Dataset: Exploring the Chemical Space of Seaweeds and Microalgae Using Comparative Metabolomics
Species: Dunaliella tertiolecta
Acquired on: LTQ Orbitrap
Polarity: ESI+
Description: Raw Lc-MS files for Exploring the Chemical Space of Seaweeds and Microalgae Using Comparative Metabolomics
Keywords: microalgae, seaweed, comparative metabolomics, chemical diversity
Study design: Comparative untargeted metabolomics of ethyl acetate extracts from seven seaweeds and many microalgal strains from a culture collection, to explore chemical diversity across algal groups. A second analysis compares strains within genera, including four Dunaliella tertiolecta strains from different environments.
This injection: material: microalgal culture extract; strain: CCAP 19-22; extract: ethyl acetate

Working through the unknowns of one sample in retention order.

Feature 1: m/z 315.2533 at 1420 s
(114.0364 7) / (139.1125 6) C9H15O+ / (166.8042 6) / (185.1170 34) C10H17O3+ / (203.1277 51) C10H19O4+ / (204.8295 10) / (237.1974 6) / (237.2964 6) / (249.8894 10) / (258.1195 6) / (258.1657 8) / (258.2025 6) / (259.1900 100) C14H27O4+ (C4H8 lost) / (260.1261 6) / (284.0665 22) / (294.9495 6) / (301.1146 5) / (304.0920 6)
Call: Tentatively Dibutyl sebacate, CCCCOC(=O)CCCCCCCCC(=O)OCCCC or a related isomer (C18H34O4, [M+H]+). Class: Fatty Acyls. A better scan would help confirm this.
Possible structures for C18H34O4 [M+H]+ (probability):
  Dibutyl sebacate, CCCCOC(=O)CCCCCCCCC(=O)OCCCC (0.35)
  10-octoxy-10-oxodecanoic acid, CCCCCCCCOC(=O)CCCCCCCCC(=O)O (0.03)
  not listed (0.62)

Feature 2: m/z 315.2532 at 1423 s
(83.9940 7) / (107.8949 5) / (128.9452 6) / (154.1883 6) / (168.8072 5) / (185.1172 30) C10H17O3+ / (203.1279 48) C10H19O4+ / (228.9718 6) / (229.0427 7) / (240.9767 6) / (249.2917 7) / (258.1127 7) / (259.1901 100) C14H27O4+ (C4H8 lost) / (274.2540 7) / (279.1634 8) / (284.0673 23) / (302.3680 8)
Call: Tentatively Dibutyl sebacate, CCCCOC(=O)CCCCCCCCC(=O)OCCCC (C18H34O4, [M+H]+). Class: Fatty Acyls. A better scan would help confirm this.
Possible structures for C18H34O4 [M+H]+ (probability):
  Dibutyl sebacate, CCCCOC(=O)CCCCCCCCC(=O)OCCCC (0.52)
  not listed (0.48)

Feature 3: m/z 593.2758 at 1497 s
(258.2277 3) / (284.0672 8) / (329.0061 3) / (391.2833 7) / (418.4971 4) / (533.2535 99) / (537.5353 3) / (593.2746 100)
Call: Mass differences fit C2H4O2 to 533.2535. Tentative formulas, best first: C29H46NaO9S+ (score 0.54, explains 57%). The first would be C29H46O9S as [M+Na]+. If C29H46NaO9S+: fragment formulas: 533.2535 C27H42NaO7S+, 391.2833 C24H39O4+.

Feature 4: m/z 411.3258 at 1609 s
(171.0805 7) C12H11O+ / (173.0960 60) C12H13O+ / (175.1117 90) C12H15O+ / (187.1113 8) C13H15O+ / (191.1066 100) C12H15O2+ / (201.1270 11) C14H17O+ / (213.1272 28) C15H17O+ / (215.1431 46) C15H19O+ / (227.1424 15) C16H19O+ / (231.1375 24) C15H19O2+ / (258.2236 6) / (267.1741 33) C19H23O+ / (269.1904 19) C19H25O+ / (273.8076 6) / (284.0663 15) / (295.2033 6) / (309.2214 10) C22H29O+ / (323.2361 24) C23H31O+ (C5H12O lost)
Call: Likely formula C28H42O2 ([M+H]+, ion C28H43O2+).
Possible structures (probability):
  CC(C)C(C)C=CC(C)C1CCC2C3=C(CCC21C)C1(C)CCC(O)CC1=CC3=O as [M+H]+ (0.38)
  Ergosterol peroxide, CC(C)C(C)C=CC(C)C1CCC2C1(C)CCC1C23C=CC2(CC(O)CCC12C)OO3 as [M+H-H2O]+ (0.04)
  not listed (0.58)

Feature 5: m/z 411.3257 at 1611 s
(173.0960 61) C12H13O+ / (175.1117 96) C12H15O+ / (187.1127 6) C13H15O+ / (191.1065 100) C12H15O2+ / (201.1269 13) C14H17O+ / (204.7713 6) / (204.8383 8) / (213.1272 30) C15H17O+ / (215.1428 58) C15H19O+ / (227.1434 11) C16H19O+ / (231.1375 26) C15H19O2+ / (258.0814 7) / (267.1740 35) C19H23O+ / (269.1897 23) C19H25O+ / (284.0667 15) / (309.2204 14) C22H29O+ / (323.2368 22) C23H31O+ (C5H12O lost) / (373.2773 7)
Call: Likely formula C28H42O2 ([M+H]+, ion C28H43O2+).
Possible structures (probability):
  CC(C)C(C)C=CC(C)C1CCC2C3=C(CCC21C)C1(C)CCC(O)CC1=CC3=O as [M+H]+ (0.38)
  Ergosterol peroxide, CC(C)C(C)C=CC(C)C1CCC2C1(C)CCC1C23C=CC2(CC(O)CCC12C)OO3 as [M+H-H2O]+ (0.04)
  not listed (0.58)

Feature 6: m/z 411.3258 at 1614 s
(173.0959 72) C12H13O+ / (175.1117 95) C12H15O+ / (187.1117 9) C13H15O+ / (191.1065 100) C12H15O2+ / (199.1123 10) C14H15O+ / (201.1277 17) C14H17O+ / (204.7578 43) / (213.1273 30) C15H17O+ / (215.1428 52) C15H19O+ / (227.1425 17) C16H19O+ / (231.1373 19) C15H19O2+ / (258.1828 9) / (267.1738 41) C19H23O+ / (269.1903 23) C19H25O+ / (274.2359 11) / (284.0667 27) / (309.2204 19) C22H29O+ / (323.2363 32) C23H31O+ (C5H12O lost)
Call: Likely formula C28H42O2 ([M+H]+, ion C28H43O2+).
Possible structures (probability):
  CC(C)C(C)C=CC(C)C1CCC2C3=C(CCC21C)C1(C)CCC(O)CC1=CC3=O as [M+H]+ (0.38)
  Ergosterol peroxide, CC(C)C(C)C=CC(C)C1CCC2C1(C)CCC1C23C=CC2(CC(O)CCC12C)OO3 as [M+H-H2O]+ (0.04)
  not listed (0.58)

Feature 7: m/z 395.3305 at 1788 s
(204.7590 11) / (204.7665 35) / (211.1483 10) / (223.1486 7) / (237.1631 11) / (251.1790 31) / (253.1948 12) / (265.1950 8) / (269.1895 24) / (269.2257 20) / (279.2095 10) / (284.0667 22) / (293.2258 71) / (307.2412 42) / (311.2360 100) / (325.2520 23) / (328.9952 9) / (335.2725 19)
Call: Tentative formulas, best first: C28H43O+ (score 0.72, explains 75%). If C28H43O+: fragments: 335.2725 C25H35+, 325.2520 C23H33O+, 311.2360 C22H31O+, 307.2412 C23H31+, 293.2258 C22H29+, 269.2257 C20H29+, 269.1895 C19H25O+, 265.1950 C20H25+, 253.1948 C19H25+, 251.1790 C19H23+, 237.1631 C18H21+, 223.1486 C17H19+, 211.1483 C16H19+.

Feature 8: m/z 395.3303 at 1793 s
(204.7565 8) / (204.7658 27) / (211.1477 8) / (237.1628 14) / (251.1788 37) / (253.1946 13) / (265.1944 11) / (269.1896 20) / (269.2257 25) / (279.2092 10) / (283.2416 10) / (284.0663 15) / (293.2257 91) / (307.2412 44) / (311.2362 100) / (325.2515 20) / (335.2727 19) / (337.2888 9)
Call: Tentative formulas, best first: C28H43O+ (score 0.55, explains 74%). If C28H43O+: fragments: 337.2888 C25H37+, 335.2727 C25H35+, 311.2362 C22H31O+, 307.2412 C23H31+, 293.2257 C22H29+, 283.2416 C21H31+, 269.2257 C20H29+, 269.1896 C19H25O+, 265.1944 C20H25+, 253.1946 C19H25+, 251.1788 C19H23+, 237.1628 C18H21+, 211.1477 C16H19+.

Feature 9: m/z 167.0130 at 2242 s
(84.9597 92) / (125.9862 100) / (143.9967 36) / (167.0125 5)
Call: Reads as inorganic or metal-containing ion.

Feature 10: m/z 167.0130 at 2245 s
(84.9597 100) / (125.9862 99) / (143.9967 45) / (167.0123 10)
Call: Reads as inorganic or metal-containing ion.

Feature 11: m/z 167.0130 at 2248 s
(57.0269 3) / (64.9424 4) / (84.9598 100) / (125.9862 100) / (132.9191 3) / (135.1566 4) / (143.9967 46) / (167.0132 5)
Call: Reads as inorganic or metal-containing ion.

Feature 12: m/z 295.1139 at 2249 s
(70.0095 3) / (81.0141 4) / (89.9053 3) / (161.2120 5) / (173.8008 4) / (183.1867 3) / (187.8979 4) / (195.2229 3) / (204.7701 26) / (204.8554 5) / (211.0711 39) C9H11N2O4+ (CH8O4 lost) / (225.9867 3) / (239.2835 4) / (246.3074 3) / (251.8962 5) / (258.1415 3) / (259.0921 100) C10H15N2O6+ (2 H2O lost) / (284.0668 10)
Call: Ion formula probably C10H19N2O8+. A better scan would help confirm this.

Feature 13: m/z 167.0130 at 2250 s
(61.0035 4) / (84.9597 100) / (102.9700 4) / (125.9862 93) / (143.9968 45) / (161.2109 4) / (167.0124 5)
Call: Reads as inorganic or metal-containing ion.

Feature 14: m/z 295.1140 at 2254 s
(75.8854 5) / (79.9534 4) / (86.8775 4) / (87.0830 5) / (115.9150 4) / (131.9639 4) / (153.0137 4) / (163.0880 4) / (182.8328 4) / (204.7752 28) / (211.0710 38) C9H11N2O4+ (CH8O4 lost) / (221.7781 4) / (251.8937 6) / (258.1206 6) / (258.1474 5) / (259.0921 100) C10H15N2O6+ (2 H2O lost) / (284.0665 16) / (292.0035 4)
Call: Ion formula probably C10H19N2O8+. A better scan would help confirm this.

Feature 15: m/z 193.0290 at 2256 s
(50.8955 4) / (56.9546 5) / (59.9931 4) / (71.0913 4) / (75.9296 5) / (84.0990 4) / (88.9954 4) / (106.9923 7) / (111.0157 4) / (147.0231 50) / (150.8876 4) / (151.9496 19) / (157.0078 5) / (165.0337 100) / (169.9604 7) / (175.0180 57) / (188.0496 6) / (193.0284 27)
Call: Mass differences fit H2O to 175.0180, CO to 165.0337, CH2O2 to 147.0231.
